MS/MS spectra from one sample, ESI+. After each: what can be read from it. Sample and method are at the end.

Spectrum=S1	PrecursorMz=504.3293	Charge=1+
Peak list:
504.329 [999] precursor; 211.094 [552] C9H16NaO4+; 225.110 [322] C10H18NaO4+; 95.086 [188] C7H11+
81.070 [165] C6H9+; 444.308 [129] C25H43NNaO4+; 109.101 [119] C8H13+; 212.098 [106]
120.081 [98] C8H10N+; 254.143 [86]; 123.117 [68] C9H15+; 89.060 [65]
226.117 [64]; 236.132 [58]; 121.103 [57]; 332.189 [56]
392.212 [54]; 119.087 [52]
Assignment: Ion formula probably C27H47NNaO6+. This scan alone may not settle the call. Observed at 5.7 min.

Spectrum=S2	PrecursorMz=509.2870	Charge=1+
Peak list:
315.229 [999] C19H32NaO2+; 89.060 [598]; 133.086 [371]; 316.233 [241]
283.175 [233]; 217.047 [188] C10H10NaO4+; 177.112 [120]; 95.086 [102] C7H11+
85.102 [83] C6H13+; 465.302 [74]; 81.070 [70] C6H9+; 465.387 [67]
254.248 [64]; 248.132 [59]; 282.284 [51]; 109.101 [50] C8H13+
266.138 [50]; 315.194 [47]
Assignment: Likely formula C29H42O6 ([M+Na]+, ion C29H42NaO6+). Observed at 5.7 min.

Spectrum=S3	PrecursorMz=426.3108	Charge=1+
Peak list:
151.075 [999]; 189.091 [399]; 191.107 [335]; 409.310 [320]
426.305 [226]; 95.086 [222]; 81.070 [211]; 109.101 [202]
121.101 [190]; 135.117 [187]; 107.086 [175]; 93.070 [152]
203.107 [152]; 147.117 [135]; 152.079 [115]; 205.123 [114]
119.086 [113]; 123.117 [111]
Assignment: Tentative formulas, best first: C26H40N3O2+ 0.13. Fragments with one fitting formula: 147.117 C11H15+, 135.117 C10H15+, 123.117 C9H15+, 121.101 C9H13+, 119.086 C9H11+, 109.101 C8H13+, 107.086 C8H11+, 95.086 C7H11+, 93.070 C7H9+, 81.070 C6H9+. Observed at 5.7 min.

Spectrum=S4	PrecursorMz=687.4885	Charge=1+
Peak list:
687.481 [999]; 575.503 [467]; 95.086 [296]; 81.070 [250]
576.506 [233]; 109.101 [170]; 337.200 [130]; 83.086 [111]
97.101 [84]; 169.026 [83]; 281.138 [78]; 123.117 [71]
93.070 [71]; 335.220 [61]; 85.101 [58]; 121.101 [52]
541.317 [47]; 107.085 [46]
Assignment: Fragments with one fitting formula: 123.117 C9H15+, 121.101 C9H13+, 109.101 C8H13+, 107.085 C8H11+, 97.101 C7H13+, 95.086 C7H11+, 93.070 C7H9+, 85.101 C6H13+, 83.086 C6H11+, 81.070 C6H9+. Observed at 5.7 min.

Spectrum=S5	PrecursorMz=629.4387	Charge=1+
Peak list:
629.439 [999] precursor; 317.208 [161] C18H30NaO3+; 335.219 [161] C18H32NaO4+; 251.091 [114] C13H15O5+
75.044 [108] C3H7O2+; 309.155 [96]; 308.148 [91]; 133.101 [53] C10H13+
81.070 [51] C6H9+; 95.086 [48] C7H11+; 121.101 [42] C9H13+; 319.223 [41] C18H32NaO3+
123.118 [40]; 145.102 [40] C11H13+; 119.087 [39]; 107.086 [39] C8H11+
333.203 [38] C18H30NaO4+; 353.229 [36] C18H34NaO5+
Assignment: Likely formula C36H62O7 ([M+Na]+, ion C36H62NaO7+). Class: Fatty Acyls. This scan alone may not settle the call. Observed at 5.7 min.

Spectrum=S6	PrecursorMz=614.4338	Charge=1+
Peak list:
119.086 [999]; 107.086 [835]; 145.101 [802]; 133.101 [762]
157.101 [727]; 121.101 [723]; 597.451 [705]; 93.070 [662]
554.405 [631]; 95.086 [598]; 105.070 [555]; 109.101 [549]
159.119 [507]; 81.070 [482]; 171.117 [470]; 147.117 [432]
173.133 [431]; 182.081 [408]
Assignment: Fragments with one fitting formula: 173.133 C13H17+, 171.117 C13H15+, 157.101 C12H13+, 147.117 C11H15+, 145.101 C11H13+, 133.101 C10H13+, 121.101 C9H13+, 119.086 C9H11+, 109.101 C8H13+, 107.086 C8H11+, 105.070 C8H9+, 95.086 C7H11+, 93.070 C7H9+, 81.070 C6H9+. Observed at 5.7 min.

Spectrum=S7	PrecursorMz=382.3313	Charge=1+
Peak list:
118.086 [999] C5H12NO2+; 95.086 [245] C7H11+; 382.332 [233] precursor; 109.101 [180] C8H13+
81.070 [160] C6H9+; 128.108 [109]; 83.086 [106] C6H11+; 121.103 [103]
147.118 [102]; 107.087 [96] C8H11+; 135.118 [93]; 97.102 [91] C7H13+
149.134 [87]; 282.283 [80]; 104.072 [80] C4H10NO2+; 142.160 [77]
161.134 [75]; 93.071 [73] C7H9+
Assignment: Tentatively the lipid FA 18:1 amide of norvaline (C23H43NO3, [M+H]+). Observed at 5.7 min.

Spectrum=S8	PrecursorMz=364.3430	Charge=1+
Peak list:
89.060 [999]; 151.097 [746] C6H15O4+; 133.086 [270]; 85.101 [197] C6H13+
347.316 [114] C20H43O4+; 107.071 [56] C4H11O3+; 152.102 [47]; 90.063 [29]
97.102 [24]; 83.086 [24]; 163.113 [23]; 109.102 [22]
95.086 [19]; 134.091 [18]; 348.323 [16]; 105.071 [16]
119.087 [16]; 81.070 [15]
Assignment: Tentatively 2-[2-(2-tetradecoxyethoxy)ethoxy]ethanol, CCCCCCCCCCCCCCOCCOCCOCCO or a related isomer (C20H42O4, [M+NH4]+). Class: Organooxygen compounds. Observed at 5.7 min.
Structure candidates for C20H42O4 [M+NH4]+, most likely first: 0.61 2-[2-(2-tetradecoxyethoxy)ethoxy]ethanol, CCCCCCCCCCCCCCOCCOCCOCCO; 0.39 not listed

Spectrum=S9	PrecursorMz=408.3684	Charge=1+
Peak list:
89.060 [999]; 133.086 [529]; 195.123 [486] C8H19O5+; 391.342 [276] C22H47O5+
250.178 [220]; 109.101 [202] C8H13+; 81.019 [197] CH5O4+; 95.085 [175] C7H11+
81.070 [171] C6H9+; 119.086 [161] C9H11+; 85.101 [141] C6H13+; 169.028 [135]
113.001 [115]; 121.102 [115]; 133.103 [114]; 118.088 [113]
177.115 [111]; 151.077 [104]
Assignment: Tentatively 2-[2-[2-(2-tetradecoxyethoxy)ethoxy]ethoxy]ethanol, CCCCCCCCCCCCCCOCCOCCOCCOCCO or a related isomer (C22H46O5, [M+NH4]+). Class: Organooxygen compounds. Observed at 5.7 min.
Structure candidates for C22H46O5 [M+NH4]+, most likely first: 0.63 2-[2-[2-(2-tetradecoxyethoxy)ethoxy]ethoxy]ethanol, CCCCCCCCCCCCCCOCCOCCOCCOCCO; 0.37 not listed

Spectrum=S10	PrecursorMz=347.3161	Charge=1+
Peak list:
89.060 [999]; 85.102 [298] C6H13+; 151.098 [261]; 133.087 [112]
174.128 [68]; 95.086 [65] C7H11+; 81.070 [58] C6H9+; 121.102 [57] C9H13+
109.102 [54] C8H13+; 123.082 [51]; 202.208 [49]; 97.102 [48] C7H13+
123.863 [47]; 89.119 [42]
Assignment: Likely 2-[2-(2-tetradecoxyethoxy)ethoxy]ethanol, CCCCCCCCCCCCCCOCCOCCOCCO or a close isomer (C20H42O4, [M+H]+). Class: Organooxygen compounds. Observed at 5.7 min.
Structure candidates for C20H42O4 [M+H]+, most likely first: 0.71 2-[2-(2-tetradecoxyethoxy)ethoxy]ethanol, CCCCCCCCCCCCCCOCCOCCOCCO; 0.29 not listed

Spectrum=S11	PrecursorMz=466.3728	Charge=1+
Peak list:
86.097 [999]; 89.060 [508]; 339.290 [304] C21H39O3+; 133.088 [267]
169.026 [262]; 239.149 [237] C10H23O6+; 95.086 [196] C7H11+; 337.273 [148] C21H37O3+
109.101 [113] C8H13+; 113.000 [102]; 81.070 [99] C6H9+; 85.102 [92] C6H13+
97.102 [90] C7H13+; 350.349 [80]; 447.354 [76]; 421.361 [73]
135.119 [69]; 83.086 [59] C6H11+
Assignment: The ion is C24H52NO7+. This scan alone may not settle the call. Observed at 5.8 min.

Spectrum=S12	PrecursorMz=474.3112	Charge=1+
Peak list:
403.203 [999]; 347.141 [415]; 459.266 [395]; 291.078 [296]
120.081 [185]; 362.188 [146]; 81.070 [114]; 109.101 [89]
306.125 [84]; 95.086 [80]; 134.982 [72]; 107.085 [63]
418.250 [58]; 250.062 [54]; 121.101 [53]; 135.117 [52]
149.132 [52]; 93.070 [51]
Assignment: Ion formula probably C28H45NO3P+. This scan alone may not settle the call. Some main peaks are unassigned, so the spectrum may be mixed. Observed at 5.8 min.

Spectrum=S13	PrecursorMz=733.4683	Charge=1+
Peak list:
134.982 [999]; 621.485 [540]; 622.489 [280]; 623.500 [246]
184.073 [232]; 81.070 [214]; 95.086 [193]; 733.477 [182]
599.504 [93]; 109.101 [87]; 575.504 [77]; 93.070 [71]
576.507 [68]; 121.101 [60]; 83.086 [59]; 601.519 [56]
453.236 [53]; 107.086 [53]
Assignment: Fragments with one fitting formula: 121.101 C9H13+, 109.101 C8H13+, 107.086 C8H11+, 95.086 C7H11+, 93.070 C7H9+, 83.086 C6H11+, 81.070 C6H9+. Observed at 5.8 min.

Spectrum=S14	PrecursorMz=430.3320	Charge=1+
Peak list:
430.329 [999] precursor; 120.081 [229] C8H10N+; 119.086 [140] C9H11+; 166.086 [125] C9H12NO2+
119.034 [94]; 169.026 [63]; 265.253 [55] C18H33O+; 135.081 [51] C9H11O+
113.000 [47]; 95.086 [42] C7H11+; 81.070 [37] C6H9+; 107.085 [34] C8H11+
101.023 [34] C4H5O3+; 121.084 [30]; 167.072 [26] C12H9N+•; 109.101 [26] C8H13+
83.086 [25] C6H11+; 121.101 [24] C9H13+
Assignment: Tentatively the lipid FA 18:1 amide of phenylalanine (C27H43NO3, [M+H]+). Observed at 5.8 min.

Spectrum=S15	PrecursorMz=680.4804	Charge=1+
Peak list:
495.266 [999] C30H40O4P+; 439.203 [619] C26H32O4P+; 551.328 [466] C34H48O4P+; 607.391 [452] C38H56O4P+
496.269 [383]; 383.141 [362] C22H24O4P+; 663.454 [246] C42H64O4P+; 608.395 [222]
440.207 [210]; 552.332 [205]; 327.077 [159] C18H16O4P+; 664.457 [149] C42H65O4P+•
384.144 [98]; 497.272 [45]; 609.398 [38]; 328.081 [34]
184.073 [33]; 553.335 [29]
Assignment: [M+NH4]+ of C42H63O4P, probably Tris(2,4-di-tert-butylphenyl)phosphate, CC(C)(C)c1ccc(OP(=O)(Oc2ccc(C(C)(C)C)cc2C(C)(C)C)Oc2ccc(C(C)(C)C)cc2C(C)(C)C)c(C(C)(C)C)c1. Class: Organic phosphoric acids and derivatives. Observed at 5.8 min.
Structure candidates for C42H63O4P [M+NH4]+, most likely first: 0.85 Tris(2,4-di-tert-butylphenyl)phosphate, CC(C)(C)c1ccc(OP(=O)(Oc2ccc(C(C)(C)C)cc2C(C)(C)C)Oc2ccc(C(C)(C)C)cc2C(C)(C)C)c(C(C)(C)C)c1; 0.15 not listed

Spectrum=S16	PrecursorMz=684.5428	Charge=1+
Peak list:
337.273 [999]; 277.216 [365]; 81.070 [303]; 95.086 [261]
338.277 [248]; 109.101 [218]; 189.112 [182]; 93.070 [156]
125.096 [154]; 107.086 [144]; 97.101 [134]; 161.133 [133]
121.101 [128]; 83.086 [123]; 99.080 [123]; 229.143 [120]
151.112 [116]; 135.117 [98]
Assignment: Tentative formulas, best first: C39H74NO8+ 0.28. Fragments with one fitting formula: 161.133 C12H17+, 135.117 C10H15+, 121.101 C9H13+, 109.101 C8H13+, 107.086 C8H11+, 97.101 C7H13+, 95.086 C7H11+, 93.070 C7H9+, 83.086 C6H11+, 81.070 C6H9+. Observed at 5.8 min.

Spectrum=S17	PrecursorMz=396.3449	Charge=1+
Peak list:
86.097 [999] C5H12N+; 132.102 [729] C6H14NO2+; 83.086 [266] C6H11+; 81.070 [141] C6H9+
95.086 [128] C7H11+; 109.101 [98] C8H13+; 147.117 [95] C11H15+; 140.070 [71] C7H10NO2+
135.117 [69] C10H15+; 87.100 [67]; 121.101 [65] C9H13+; 161.132 [65] C12H17+
97.101 [58] C7H13+; 93.070 [54] C7H9+; 107.086 [51] C8H11+; 133.106 [49]
149.133 [47] C11H17+; 159.117 [46] C12H15+
Assignment: Probably FA 18:1 amide of leucine, C24H45NO3, as [M+H]+. Observed at 5.8 min.

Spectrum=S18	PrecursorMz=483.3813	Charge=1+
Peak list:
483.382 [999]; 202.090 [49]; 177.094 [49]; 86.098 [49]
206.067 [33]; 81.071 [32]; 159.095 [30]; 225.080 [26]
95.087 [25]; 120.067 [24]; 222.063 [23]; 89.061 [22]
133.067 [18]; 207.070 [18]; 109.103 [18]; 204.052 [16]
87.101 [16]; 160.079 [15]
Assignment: Fragments with one fitting formula: 81.071 C6H9+. Observed at 5.8 min.

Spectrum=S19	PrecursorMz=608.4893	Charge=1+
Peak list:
275.200 [999] C18H27O2+; 81.070 [358] C6H9+; 95.086 [311] C7H11+; 107.086 [304] C8H11+
147.117 [257] C11H15+; 133.101 [247] C10H13+; 276.204 [236]; 277.216 [235] C18H29O2+
121.101 [231] C9H13+; 119.086 [230] C9H11+; 93.070 [214] C7H9+; 109.101 [204] C8H13+
105.070 [195] C8H9+; 79.054 [165] C6H7+; 159.117 [163] C12H15+; 145.101 [149] C11H13+
135.117 [139] C10H15+; 293.210 [132] C18H29O3+
Assignment: Ion formula probably C36H66NO6+. Observed at 5.8 min.

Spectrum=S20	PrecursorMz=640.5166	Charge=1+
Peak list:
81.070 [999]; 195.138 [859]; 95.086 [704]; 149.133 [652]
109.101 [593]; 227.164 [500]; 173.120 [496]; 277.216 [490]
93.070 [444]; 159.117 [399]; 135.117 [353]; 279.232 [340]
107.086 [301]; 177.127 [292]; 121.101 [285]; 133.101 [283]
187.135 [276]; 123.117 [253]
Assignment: Tentative formulas, best first: C37H70NO7+ 0.32. Fragments with one fitting formula: 159.117 C12H15+, 149.133 C11H17+, 135.117 C10H15+, 133.101 C10H13+, 123.117 C9H15+, 121.101 C9H13+, 109.101 C8H13+, 107.086 C8H11+, 95.086 C7H11+, 93.070 C7H9+, 81.070 C6H9+. Observed at 5.8 min.

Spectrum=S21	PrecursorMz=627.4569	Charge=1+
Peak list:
308.149 [999] C16H22NO5+; 266.138 [945] C14H20NO4+; 284.149 [282] C14H22NO5+; 396.274 [237] C22H38NO5+
244.133 [206] C15H18NO2+; 309.153 [202]; 262.144 [189] C15H20NO3+; 364.212 [184]
290.139 [182] C16H20NO4+; 568.422 [170] C32H58NO7+; 267.142 [148]; 355.071 [140]
216.138 [139] C14H18NO+; 248.128 [124] C14H18NO3+; 456.295 [124] C24H42NO7+; 280.154 [122] C15H22NO4+
234.149 [117] C14H20NO2+; 285.010 [105]
Assignment: Likely formula C34H59NO8 ([M+NH4]+, ion C34H63N2O8+). This scan alone may not settle the call. Observed at 5.8 min.

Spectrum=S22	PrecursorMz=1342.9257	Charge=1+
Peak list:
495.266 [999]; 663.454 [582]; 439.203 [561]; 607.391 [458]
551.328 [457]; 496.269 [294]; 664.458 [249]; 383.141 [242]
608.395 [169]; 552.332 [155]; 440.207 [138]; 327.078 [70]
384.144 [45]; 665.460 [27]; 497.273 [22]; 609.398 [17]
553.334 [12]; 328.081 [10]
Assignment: The ion is C84H130NO8P2+. Another ion of the same compound would help confirm this. Observed at 5.9 min.

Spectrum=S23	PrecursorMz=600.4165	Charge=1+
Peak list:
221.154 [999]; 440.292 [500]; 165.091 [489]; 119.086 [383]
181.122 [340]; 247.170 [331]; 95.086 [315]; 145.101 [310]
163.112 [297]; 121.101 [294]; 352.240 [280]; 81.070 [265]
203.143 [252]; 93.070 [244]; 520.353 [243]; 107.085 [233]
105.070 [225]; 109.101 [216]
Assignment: Fragments with one fitting formula: 145.101 C11H13+, 121.101 C9H13+, 119.086 C9H11+, 109.101 C8H13+, 107.085 C8H11+, 105.070 C8H9+, 95.086 C7H11+, 93.070 C7H9+, 81.070 C6H9+. Observed at 5.9 min.

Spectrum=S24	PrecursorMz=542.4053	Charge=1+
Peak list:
183.065 [999] C9H11O4+; 240.123 [511] C12H18NO4+; 482.384 [352] C28H52NO5+; 222.113 [290] C12H16NO3+
137.060 [275] C8H9O2+; 258.134 [219] C12H20NO5+; 165.055 [209] C9H9O3+; 370.260 [200] C20H36NO5+
156.066 [153] C7H10NO3+; 241.127 [116]; 483.388 [107]; 243.087 [107] C11H15O6+
223.117 [86]; 264.123 [62] C14H18NO4+; 91.054 [59] C7H7+; 121.065 [58] C8H9O+
282.138 [55]; 225.076 [53] C11H13O5+
Assignment: Ion formula probably C30H56NO7+. The call may need more than this one scan. Observed at 5.9 min.

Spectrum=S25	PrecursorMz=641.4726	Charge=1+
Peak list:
280.154 [999] C15H22NO4+; 298.164 [467] C15H24NO5+; 234.149 [355] C14H20NO2+; 262.143 [212] C15H20NO3+
216.139 [185] C14H18NO+; 235.133 [142] C14H19O3+; 281.157 [135]; 207.138 [103] C13H19O2+
244.133 [94] C15H18NO2+; 299.168 [93]; 253.143 [91] C14H21O4+; 189.127 [72] C13H17O+
410.290 [67] C23H40NO5+; 217.122 [59] C14H17O2+; 281.134 [51]; 235.153 [51]
190.159 [44] C13H20N+; 340.175 [41] C17H26NO6+
Assignment: Ion formula probably C35H65N2O8+. Observed at 5.9 min.

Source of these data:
Species: Zea mays with Bacillus subtilis
Instrument: Q-Exactive
Preparation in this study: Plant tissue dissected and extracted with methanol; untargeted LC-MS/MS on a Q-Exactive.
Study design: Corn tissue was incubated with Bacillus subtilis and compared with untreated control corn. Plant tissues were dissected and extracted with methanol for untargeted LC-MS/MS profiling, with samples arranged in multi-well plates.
Extract: methanol
Treatment: Bacillus subtilis inoculation
Material: corn plant tissue
Project: Corn-Bacillus Interaction V
